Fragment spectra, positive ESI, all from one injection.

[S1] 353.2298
major [above 40% of base peak]: 353.228 [C20H33O5+ precursor]. moderate [10-40%]: 351.212. minor [below 10%]: 123.078 / 131.084 [C10H11+] / 133.101 [C10H13+] / 145.101 [C11H13+] / 147.115 [C11H15+] / 157.087 [C8H13O3+] / 159.119 / 163.113 [C11H15O+] / 187.110 [C13H15O+] / 299.198 [C20H27O2+ (3 H2O lost)] / 317.207 [C20H29O3+ (2 H2O lost)] / 318.214 / 319.227 / 333.210 / 335.220 [C20H31O4+ (H2O lost)] / 336.220.
Result: Likely formula C20H32O5 ([M+H]+, ion C20H33O5+). Estimated probability 0.86. Retention 257 s.

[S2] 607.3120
major [above 40% of base peak]: 148.074 / 166.085 / 291.170 [C16H23N2O3+] / 607.308 [C33H43N4O7+ precursor]. moderate [10-40%]: 155.105 / 273.160 [C16H21N2O2+] / 292.172 / 293.182 / 298.124 [C21H16NO+] / 301.159 [C22H21O+] / 482.229 / 589.293 / 605.289. minor [below 10%]: 133.085 / 151.058 / 167.090 / 276.180 [C13H26NO5+] / 353.219.
Result: Tentative composition C33H43N4O7+. A better scan would help confirm this. Estimated probability 0.73. Retention 258 s.

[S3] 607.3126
major [above 40% of base peak]: 166.085 [C9H12NO2+] / 291.169 / 607.316 [C33H43N4O7+ precursor]. moderate [10-40%]: 148.073 / 150.090 / 164.068 / 167.089 / 168.100 / 273.157 / 292.172 / 293.184 / 589.296 [C33H41N4O6+ (H2O lost)]. minor [below 10%]: 149.078 / 233.166 [C14H21N2O+] / 275.172 / 299.139 [C17H19N2O3+] / 357.136 / 482.226 [C26H32N3O6+].
Result: Tentative composition C33H43N4O7+. Class: Tetrapyrroles and derivatives. Estimated probability 0.88. Retention 260 s.

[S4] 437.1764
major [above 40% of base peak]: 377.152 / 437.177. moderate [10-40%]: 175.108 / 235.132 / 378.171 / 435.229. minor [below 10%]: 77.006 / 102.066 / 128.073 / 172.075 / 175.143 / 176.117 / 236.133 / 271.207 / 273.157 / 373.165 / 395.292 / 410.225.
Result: The ion is C20H30NaO9+. A better scan would help confirm this. Retention 260 s.

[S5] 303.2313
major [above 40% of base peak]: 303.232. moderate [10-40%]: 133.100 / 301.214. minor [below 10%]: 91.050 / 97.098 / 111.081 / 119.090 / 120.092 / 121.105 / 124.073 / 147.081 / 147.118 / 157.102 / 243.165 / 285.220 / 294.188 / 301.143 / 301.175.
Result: The ion is C20H31O2+. Retention 263 s.

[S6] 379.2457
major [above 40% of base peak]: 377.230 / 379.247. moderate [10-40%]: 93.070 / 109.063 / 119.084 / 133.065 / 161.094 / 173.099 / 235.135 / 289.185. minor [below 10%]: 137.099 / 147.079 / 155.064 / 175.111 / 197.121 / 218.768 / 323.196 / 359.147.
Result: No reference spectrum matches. Tentative formulas, best first: C17H35N2O7+ 0.14. Small ions: 93.070 C7H9+. Retention 263 s.

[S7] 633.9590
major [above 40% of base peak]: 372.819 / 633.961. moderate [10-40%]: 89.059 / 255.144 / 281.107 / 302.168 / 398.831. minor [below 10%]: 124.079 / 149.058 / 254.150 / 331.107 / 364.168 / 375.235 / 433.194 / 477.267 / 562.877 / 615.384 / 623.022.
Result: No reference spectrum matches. No confident formula. Small ions: 89.059 C4H9O2+. Possible markers: 89.059 (polyethylene glycol unit). Retention 263 s.

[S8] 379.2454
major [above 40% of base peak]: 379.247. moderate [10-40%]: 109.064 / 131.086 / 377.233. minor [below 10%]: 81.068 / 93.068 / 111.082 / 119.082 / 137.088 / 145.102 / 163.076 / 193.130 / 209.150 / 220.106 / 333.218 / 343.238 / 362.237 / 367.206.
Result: Tentative composition C22H35O5+. Another ion of the same compound would help confirm this. Retention 264 s.

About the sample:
Organism: Homo sapiens
MS platform: maXis
Study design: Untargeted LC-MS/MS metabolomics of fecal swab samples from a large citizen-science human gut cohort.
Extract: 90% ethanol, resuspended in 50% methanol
Clinical group: unhealthy (not otherwise specified)
Material: feces
Dataset: AmericanGut3K dataset
MassIVE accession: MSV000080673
